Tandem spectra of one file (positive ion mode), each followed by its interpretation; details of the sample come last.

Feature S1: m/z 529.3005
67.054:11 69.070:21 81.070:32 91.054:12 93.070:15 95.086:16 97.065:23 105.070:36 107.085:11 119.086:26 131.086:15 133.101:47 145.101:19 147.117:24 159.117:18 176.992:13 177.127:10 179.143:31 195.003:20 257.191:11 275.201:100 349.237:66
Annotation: Tentative composition C27H45O10+. Retention 532 s.
Peak assignments: 67.054: C5H7+ | 69.070: C5H9+ | 81.070: C6H9+ | 91.054: C7H7+ | 93.070: C7H9+ | 95.086: C7H11+ | 97.065: C6H9O+ | 105.070: C8H9+ | 107.085: C8H11+ | 119.086: C9H11+ | 131.086: C10H11+ | 133.101: C10H13+ | 145.101: C11H13+ | 147.117: C11H15+ | 159.117: C12H15+ | 177.127: C12H17O+ | 179.143: C12H19O+ | 257.191: C18H25O+ | 275.201: C18H27O2+ | 349.237: C21H33O4+

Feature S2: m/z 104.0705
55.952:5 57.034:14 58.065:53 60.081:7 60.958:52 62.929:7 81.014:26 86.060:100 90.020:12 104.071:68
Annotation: [M+H]+ of C4H9NO2, probably 3-aminoisobutanoic acid, CC(CN)C(=O)O. Retention 534 s.
Peak assignments: 57.034: C3H5O+ | 58.065: C3H8N+ | 60.081: C3H10N+ | 86.060: C4H8NO+ | 104.071: C4H10NO2+ (precursor)
Structure candidates for C4H9NO2 [M+H]+, most likely first: 3-aminoisobutanoic acid, CC(CN)C(=O)O (0.75) | not listed (0.25)

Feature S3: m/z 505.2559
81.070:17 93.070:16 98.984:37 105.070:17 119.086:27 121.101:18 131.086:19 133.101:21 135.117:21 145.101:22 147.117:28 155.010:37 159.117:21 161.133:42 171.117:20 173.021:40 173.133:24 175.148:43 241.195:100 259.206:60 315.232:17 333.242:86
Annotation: Likely the lipid LPG 18:4 (C24H41O9P, [M+H]+). Retention 546 s.
Peak assignments: 81.070: C6H9+ | 93.070: C7H9+ | 98.984: H4O4P+ | 105.070: C8H9+ | 119.086: C9H11+ | 121.101: C9H13+ | 131.086: C10H11+ | 133.101: C10H13+ | 135.117: C10H15+ | 145.101: C11H13+ | 147.117: C11H15+ | 155.010: C3H8O5P+ | 159.117: C12H15+ | 161.133: C12H17+ | 171.117: C13H15+ | 173.021: C3H10O6P+ | 173.133: C13H17+ | 175.148: C13H19+ | 241.195: C18H25+ | 259.206: C18H27O+ | 315.232: C21H31O2+ | 333.242: C21H33O3+

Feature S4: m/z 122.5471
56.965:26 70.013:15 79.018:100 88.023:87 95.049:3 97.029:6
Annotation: Not annotated. Retention 555 s.

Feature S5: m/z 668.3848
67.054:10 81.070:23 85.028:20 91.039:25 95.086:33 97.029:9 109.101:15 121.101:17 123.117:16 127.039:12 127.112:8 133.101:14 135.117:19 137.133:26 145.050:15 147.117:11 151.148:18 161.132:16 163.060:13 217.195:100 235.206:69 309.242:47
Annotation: Tentative composition C31H58NO14+. Retention 561 s.
Peak assignments: 67.054: C5H7+ | 81.070: C6H9+ | 85.028: C4H5O2+ | 91.039: C3H7O3+ | 95.086: C7H11+ | 97.029: C5H5O2+ | 109.101: C8H13+ | 121.101: C9H13+ | 123.117: C9H15+ | 127.039: C6H7O3+ | 127.112: C8H15O+ | 133.101: C10H13+ | 135.117: C10H15+ | 137.133: C10H17+ | 145.050: C6H9O4+ | 147.117: C11H15+ | 151.148: C11H19+ | 161.132: C12H17+ | 163.060: C6H11O5+ | 217.195: C16H25+ | 235.206: C16H27O+ | 309.242: C19H33O3+

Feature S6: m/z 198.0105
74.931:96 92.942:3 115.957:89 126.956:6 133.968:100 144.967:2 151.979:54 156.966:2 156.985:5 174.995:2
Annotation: Reads as inorganic or metal-containing ion. Retention 567 s.

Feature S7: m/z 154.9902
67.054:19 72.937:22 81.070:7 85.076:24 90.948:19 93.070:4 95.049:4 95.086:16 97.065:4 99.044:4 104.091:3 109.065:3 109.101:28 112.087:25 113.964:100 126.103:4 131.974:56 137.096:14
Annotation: Reads as iron adduct ion (FeC4H7N2O+). Retention 567 s.

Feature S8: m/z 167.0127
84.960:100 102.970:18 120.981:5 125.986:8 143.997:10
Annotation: Reads as inorganic or metal-containing ion. Retention 584 s.

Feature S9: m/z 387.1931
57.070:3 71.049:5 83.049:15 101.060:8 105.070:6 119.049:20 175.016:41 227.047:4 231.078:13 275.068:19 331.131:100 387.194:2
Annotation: Neutral losses: C4H8 to 331.131. Tentative formulas, best first: C19H32O6P+ (score 0.62, explains 100%); C24H28NaO3+ (score 0.11, explains 100%). Under C19H32O6P+: peaks explained: 331.131 C15H24O6P+, 275.068 C11H16O6P+, 231.078 C10H16O4P+, 175.016 C6H8O4P+, 119.049 C8H7O+, 105.070 C8H9+, 101.060 C5H9O2+, 83.049 C5H7O+, 71.049 C4H7O+. Retention 595 s.

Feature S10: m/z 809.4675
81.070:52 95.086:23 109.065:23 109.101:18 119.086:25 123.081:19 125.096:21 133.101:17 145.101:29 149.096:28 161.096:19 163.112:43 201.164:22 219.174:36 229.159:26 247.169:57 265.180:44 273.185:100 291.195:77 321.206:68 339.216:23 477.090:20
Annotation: Likely formula C43H68O14 ([M+H]+, ion C43H69O14+). Retention 599 s.
Peak assignments: 81.070: C6H9+ | 95.086: C7H11+ | 109.065: C7H9O+ | 109.101: C8H13+ | 119.086: C9H11+ | 123.081: C8H11O+ | 125.096: C8H13O+ | 133.101: C10H13+ | 145.101: C11H13+ | 149.096: C10H13O+ | 161.096: C11H13O+ | 163.112: C11H15O+ | 201.164: C15H21+ | 219.174: C15H23O+ | 229.159: C16H21O+ | 247.169: C16H23O2+ | 265.180: C16H25O3+ | 273.185: C18H25O2+ | 291.195: C18H27O3+ | 321.206: C19H29O4+ | 339.216: C19H31O5+

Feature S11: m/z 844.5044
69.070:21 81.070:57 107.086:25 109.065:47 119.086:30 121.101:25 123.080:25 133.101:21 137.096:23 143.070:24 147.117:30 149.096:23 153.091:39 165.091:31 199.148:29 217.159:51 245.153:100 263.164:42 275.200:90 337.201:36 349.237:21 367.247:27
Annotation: Tentative composition C43H74NO15+. Retention 599 s.
Peak assignments: 69.070: C5H9+ | 81.070: C6H9+ | 107.086: C8H11+ | 109.065: C7H9O+ | 119.086: C9H11+ | 121.101: C9H13+ | 123.080: C8H11O+ | 133.101: C10H13+ | 137.096: C9H13O+ | 143.070: C7H11O3+ | 147.117: C11H15+ | 149.096: C10H13O+ | 153.091: C9H13O2+ | 165.091: C10H13O2+ | 199.148: C15H19+ | 217.159: C15H21O+ | 245.153: C16H21O2+ | 263.164: C16H23O3+ | 275.200: C18H27O2+ | 337.201: C19H29O5+ | 349.237: C21H33O4+ | 367.247: C21H35O5+

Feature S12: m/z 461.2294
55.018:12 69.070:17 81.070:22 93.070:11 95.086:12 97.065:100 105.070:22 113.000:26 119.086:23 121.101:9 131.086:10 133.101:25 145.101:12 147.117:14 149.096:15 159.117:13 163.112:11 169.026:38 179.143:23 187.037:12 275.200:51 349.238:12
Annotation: Tentative composition C25H29N6O3+. This spectrum alone may not be enough to confirm it. Retention 611 s.
Peak assignments: 55.018: C3H3O+ | 69.070: C5H9+ | 81.070: C6H9+ | 93.070: C7H9+ | 95.086: C7H11+ | 97.065: C6H9O+ | 105.070: C8H9+ | 119.086: C9H11+ | 121.101: C9H13+ | 131.086: C10H11+ | 133.101: C10H13+ | 145.101: C11H13+ | 147.117: C11H15+ | 149.096: C10H13O+ | 159.117: C12H15+ | 163.112: C11H15O+ | 179.143: C12H19O+

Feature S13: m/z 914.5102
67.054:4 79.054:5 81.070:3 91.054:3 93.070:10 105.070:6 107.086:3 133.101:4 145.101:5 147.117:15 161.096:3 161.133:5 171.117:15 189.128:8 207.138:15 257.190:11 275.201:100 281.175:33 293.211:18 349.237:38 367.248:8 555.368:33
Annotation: Likely formula C46H72O17 ([M+NH4]+, ion C46H76NO17+). Retention 617 s.
Peak assignments: 79.054: C6H7+ | 93.070: C7H9+ | 105.070: C8H9+ | 145.101: C11H13+ | 147.117: C11H15+ | 161.133: C12H17+ | 171.117: C13H15+ | 189.128: C13H17O+ | 207.138: C13H19O2+ | 257.190: C18H25O+ | 275.201: C18H27O2+ | 281.175: C16H25O4+ | 293.211: C18H29O3+ | 349.237: C21H33O4+ | 367.248: C21H35O5+ | 555.368: C34H51O6+

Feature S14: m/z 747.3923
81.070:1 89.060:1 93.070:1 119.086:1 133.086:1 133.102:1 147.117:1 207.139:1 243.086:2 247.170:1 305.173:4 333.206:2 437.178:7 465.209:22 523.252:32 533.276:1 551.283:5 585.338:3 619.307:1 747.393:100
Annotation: Tentative composition C38H60NaO13+. Retention 621 s.
Peak assignments: 207.139: C13H19O2+ | 243.086: C11H15O6+ | 305.173: C16H26NaO4+ | 333.206: C20H29O4+ | 437.178: C20H30NaO9+ | 465.209: C22H34NaO9+ | 523.252: C25H40NaO10+ | 551.283: C27H44NaO10+ | 585.338: C32H50NaO8+ | 747.393: C38H60NaO13+ (precursor)

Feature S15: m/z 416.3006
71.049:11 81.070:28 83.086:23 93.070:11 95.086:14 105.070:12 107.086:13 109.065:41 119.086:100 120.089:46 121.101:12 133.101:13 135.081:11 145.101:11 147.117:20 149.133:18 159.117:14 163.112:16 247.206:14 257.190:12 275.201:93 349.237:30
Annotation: Likely formula C22H38O6 ([M+NH4]+, ion C22H42NO6+). Retention 623 s.
Peak assignments: 71.049: C4H7O+ | 81.070: C6H9+ | 83.086: C6H11+ | 93.070: C7H9+ | 95.086: C7H11+ | 105.070: C8H9+ | 107.086: C8H11+ | 109.065: C7H9O+ | 119.086: C9H11+ | 121.101: C9H13+ | 133.101: C10H13+ | 135.081: C9H11O+ | 145.101: C11H13+ | 147.117: C11H15+ | 149.133: C11H17+ | 159.117: C12H15+ | 163.112: C11H15O+ | 349.237: C21H33O4+

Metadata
Organism: Arabidopsis thaliana
MS platform: Q Exactive
Sample metadata: genotype: tt4-2 mutant
Study: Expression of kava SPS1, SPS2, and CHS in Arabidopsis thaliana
